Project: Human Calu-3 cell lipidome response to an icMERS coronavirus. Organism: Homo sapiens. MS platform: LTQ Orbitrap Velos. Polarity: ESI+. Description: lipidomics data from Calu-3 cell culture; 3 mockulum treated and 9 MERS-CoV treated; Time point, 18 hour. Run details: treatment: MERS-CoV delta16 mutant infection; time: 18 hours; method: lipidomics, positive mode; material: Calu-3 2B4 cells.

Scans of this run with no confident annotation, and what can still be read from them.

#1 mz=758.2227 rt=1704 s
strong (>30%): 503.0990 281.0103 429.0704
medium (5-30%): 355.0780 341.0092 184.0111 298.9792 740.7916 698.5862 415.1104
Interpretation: Reads as siloxane background ion. A better scan would help confirm this. (p = 0.93)

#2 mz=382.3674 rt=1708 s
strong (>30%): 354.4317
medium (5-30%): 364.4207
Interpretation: Ion formula probably C24H48NO2+. A better scan would help confirm this. Much of the strong signal is not assigned to this ion.

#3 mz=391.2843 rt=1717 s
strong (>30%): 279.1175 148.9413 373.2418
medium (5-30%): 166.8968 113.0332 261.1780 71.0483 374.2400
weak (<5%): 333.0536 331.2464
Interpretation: Ion formula probably C24H39O4+. Much of the strong signal is not assigned to this ion.

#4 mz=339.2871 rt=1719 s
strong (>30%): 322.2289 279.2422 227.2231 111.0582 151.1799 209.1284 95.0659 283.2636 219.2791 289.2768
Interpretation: Ion formula C19H40NaO3+; adduct and structure open. This ion alone may not settle the call.

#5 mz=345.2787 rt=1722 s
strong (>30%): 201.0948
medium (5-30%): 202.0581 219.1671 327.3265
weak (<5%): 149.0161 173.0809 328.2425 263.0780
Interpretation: Ion formula C23H37O2+; adduct and structure open. A better scan would help confirm this. Much of the strong signal is not assigned to this ion.

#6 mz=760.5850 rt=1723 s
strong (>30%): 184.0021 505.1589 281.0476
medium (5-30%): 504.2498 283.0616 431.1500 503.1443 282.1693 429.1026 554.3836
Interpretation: Ion formula probably C42H83NO8P+.

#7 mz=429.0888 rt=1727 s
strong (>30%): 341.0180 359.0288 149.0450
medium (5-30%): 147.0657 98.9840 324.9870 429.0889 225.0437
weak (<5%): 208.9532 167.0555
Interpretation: Reads as siloxane background ion. (p = 0.95)

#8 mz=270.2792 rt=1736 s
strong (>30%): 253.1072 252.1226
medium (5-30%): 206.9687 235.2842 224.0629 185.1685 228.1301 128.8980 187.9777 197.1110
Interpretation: Ion formula probably C17H36NO+. A better scan would help confirm this.

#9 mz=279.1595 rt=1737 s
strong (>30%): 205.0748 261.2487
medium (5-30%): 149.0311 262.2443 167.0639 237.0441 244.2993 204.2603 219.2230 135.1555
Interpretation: Ion formula C16H23O4+; adduct and structure open. A better scan would help confirm this. Much of the strong signal is not assigned to this ion.

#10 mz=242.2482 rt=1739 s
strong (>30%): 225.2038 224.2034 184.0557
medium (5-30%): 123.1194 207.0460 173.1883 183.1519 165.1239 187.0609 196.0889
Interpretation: Not annotated.

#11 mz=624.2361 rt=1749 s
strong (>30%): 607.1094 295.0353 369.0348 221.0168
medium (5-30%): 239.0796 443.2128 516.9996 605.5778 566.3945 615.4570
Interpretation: Reads as siloxane background ion. A better scan would help confirm this. (p = 0.93)

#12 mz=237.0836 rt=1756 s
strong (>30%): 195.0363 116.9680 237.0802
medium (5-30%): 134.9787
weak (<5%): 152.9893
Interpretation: Likely calcium adduct ion: CaC8H21O3S+. (p = 0.93)

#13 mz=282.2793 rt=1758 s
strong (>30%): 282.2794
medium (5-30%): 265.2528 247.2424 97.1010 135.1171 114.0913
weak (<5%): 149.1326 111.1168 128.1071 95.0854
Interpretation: Tentatively the lipid FA 18:1 amide (C18H35NO, [M+H]+). (p = 0.61).
Fragment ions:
- 282.2794: C18H36NO+ precursor
- 265.2528: C18H33O+ (loss of NH3)
- 247.2424: C18H31+ (loss of H2O + NH3)
- 149.1326: C11H17+ (loss of C7H19NO)
- 135.1171: C10H15+ (loss of C8H21NO)
- 128.1071: C7H14NO+ (loss of C11H22)
- 114.0913: C6H12NO+ (loss of C12H24)
- 111.1168: C8H15+ (loss of C10H21NO)
- 97.1010: C7H13+ (loss of C11H23NO)
- 95.0854: C7H11+ (loss of C11H25NO)

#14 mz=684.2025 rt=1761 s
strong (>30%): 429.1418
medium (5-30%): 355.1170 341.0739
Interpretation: Reads as siloxane background ion. A better scan would help confirm this. (p = 0.93)

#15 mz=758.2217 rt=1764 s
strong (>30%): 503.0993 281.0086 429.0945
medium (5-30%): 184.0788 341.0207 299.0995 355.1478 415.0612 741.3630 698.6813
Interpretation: Reads as siloxane background ion. A better scan would help confirm this. (p = 0.93)

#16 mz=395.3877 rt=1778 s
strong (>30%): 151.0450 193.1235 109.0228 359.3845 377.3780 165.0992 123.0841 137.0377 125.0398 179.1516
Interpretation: Ion formula C26H51O2+; adduct and structure open. A better scan would help confirm this. Much of the strong signal is not assigned to this ion.

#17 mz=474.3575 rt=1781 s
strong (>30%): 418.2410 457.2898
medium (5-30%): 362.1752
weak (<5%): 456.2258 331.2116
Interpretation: Ion formula C29H48NO4+; adduct and structure open. A better scan would help confirm this. Much of the strong signal is not assigned to this ion.

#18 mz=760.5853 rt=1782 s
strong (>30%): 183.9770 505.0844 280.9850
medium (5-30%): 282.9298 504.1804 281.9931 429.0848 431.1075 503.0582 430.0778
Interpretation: Ion formula probably C42H83NO8P+.

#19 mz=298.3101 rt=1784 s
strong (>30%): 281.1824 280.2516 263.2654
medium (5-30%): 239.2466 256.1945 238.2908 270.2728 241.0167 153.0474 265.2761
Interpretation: Ion formula probably C19H40NO+.

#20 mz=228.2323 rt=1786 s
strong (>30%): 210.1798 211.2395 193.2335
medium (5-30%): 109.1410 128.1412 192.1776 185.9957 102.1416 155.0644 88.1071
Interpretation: Ion formula probably C14H30NO+. A better scan would help confirm this.

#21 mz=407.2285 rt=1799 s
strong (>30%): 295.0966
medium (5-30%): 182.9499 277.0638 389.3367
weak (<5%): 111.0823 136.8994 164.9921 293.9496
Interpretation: Ion formula C20H39O4S2+; adduct and structure open. A better scan would help confirm this. Much of the strong signal is not assigned to this ion.

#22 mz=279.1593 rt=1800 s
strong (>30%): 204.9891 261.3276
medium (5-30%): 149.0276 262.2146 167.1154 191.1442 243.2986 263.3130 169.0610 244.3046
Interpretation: Ion formula C16H23O4+; adduct and structure open. A better scan would help confirm this. Much of the strong signal is not assigned to this ion.

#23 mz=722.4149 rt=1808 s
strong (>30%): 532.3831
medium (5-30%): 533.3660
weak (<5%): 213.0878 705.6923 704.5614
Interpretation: Tentatively Antioxidant TH-1790, Cc1cc(C(C)(C)C)c(O)c(C)c1Cn1c(=O)n(Cc2c(C)cc(C(C)(C)C)c(O)c2C)c(=O)n(Cc2c(C)cc(C(C)(C)C)c(O)c2C)c1=O (C42H57N3O6, [M+Na]+). Class: Benzene and substituted derivatives. A better scan would help confirm this. (p = 0.53).
Chance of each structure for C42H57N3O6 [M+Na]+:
- 53% Antioxidant TH-1790, Cc1cc(C(C)(C)C)c(O)c(C)c1Cn1c(=O)n(Cc2c(C)cc(C(C)(C)C)c(O)c2C)c(=O)n(Cc2c(C)cc(C(C)(C)C)c(O)c2C)c1=O
- 3% CCc1cc(Cn2c(=O)n(Cc3cc(CC)c(O)c(C(C)(C)C)c3)c(=O)n(Cc3cc(CC)c(O)c(C(C)(C)C)c3)c2=O)cc(C(C)(C)C)c1O
- 3% CC(C)c1cc(Cn2c(=O)n(Cc3cc(C(C)C)c(O)c(C(C)C)c3)c(=O)n(Cc3cc(C(C)C)c(O)c(C(C)C)c3)c2=O)cc(C(C)C)c1O
- 41% none of these
Fragment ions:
- 533.3660: C38H47NO+•

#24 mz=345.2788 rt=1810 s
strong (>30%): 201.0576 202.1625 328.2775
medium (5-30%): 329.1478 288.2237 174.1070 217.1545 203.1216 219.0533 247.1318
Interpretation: Ion formula C23H37O2+; adduct and structure open. A better scan would help confirm this. Much of the strong signal is not assigned to this ion.

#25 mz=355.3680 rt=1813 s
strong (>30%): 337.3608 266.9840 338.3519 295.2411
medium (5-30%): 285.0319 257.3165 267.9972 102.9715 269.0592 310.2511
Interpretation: Reads as siloxane background ion. A better scan would help confirm this. (p = 0.93)

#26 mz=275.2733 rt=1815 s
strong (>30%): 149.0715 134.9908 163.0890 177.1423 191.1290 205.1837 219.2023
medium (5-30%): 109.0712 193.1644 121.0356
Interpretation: Ion formula C20H35+; adduct and structure open. A better scan would help confirm this. Much of the strong signal is not assigned to this ion.

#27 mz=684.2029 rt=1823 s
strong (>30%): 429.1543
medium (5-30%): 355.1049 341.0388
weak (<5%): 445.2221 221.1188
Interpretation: Reads as siloxane background ion. A better scan would help confirm this. (p = 0.93)

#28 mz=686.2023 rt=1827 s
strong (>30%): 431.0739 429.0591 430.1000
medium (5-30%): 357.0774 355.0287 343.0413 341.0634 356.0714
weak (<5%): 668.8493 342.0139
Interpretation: Reads as siloxane background ion. A better scan would help confirm this. (p = 0.93)

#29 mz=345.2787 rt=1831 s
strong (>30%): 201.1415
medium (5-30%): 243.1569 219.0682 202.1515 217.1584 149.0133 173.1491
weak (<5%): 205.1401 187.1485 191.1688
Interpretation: Ion formula C23H37O2+; adduct and structure open. A better scan would help confirm this.

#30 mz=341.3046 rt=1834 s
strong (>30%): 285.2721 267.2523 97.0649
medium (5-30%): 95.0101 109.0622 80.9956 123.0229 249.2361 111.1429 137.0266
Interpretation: Ion formula probably C21H41O3+. A better scan would help confirm this.

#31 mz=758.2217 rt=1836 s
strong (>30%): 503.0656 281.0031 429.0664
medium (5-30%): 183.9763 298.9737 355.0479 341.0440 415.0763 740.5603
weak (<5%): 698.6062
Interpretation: Reads as siloxane background ion. A better scan would help confirm this. (p = 0.93)

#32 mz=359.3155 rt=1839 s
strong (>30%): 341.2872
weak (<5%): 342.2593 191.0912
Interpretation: Ion formula probably C21H43O4+. A better scan would help confirm this. Much of the strong signal is not assigned to this ion.

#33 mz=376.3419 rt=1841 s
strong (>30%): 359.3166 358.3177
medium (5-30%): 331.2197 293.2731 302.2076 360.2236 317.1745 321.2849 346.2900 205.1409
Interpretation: Ion formula probably C21H46NO4+.

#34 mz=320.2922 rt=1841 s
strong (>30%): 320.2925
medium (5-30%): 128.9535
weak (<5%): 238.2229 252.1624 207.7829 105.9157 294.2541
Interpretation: Ion formula probably C19H39NNaO+. This ion alone may not settle the call.
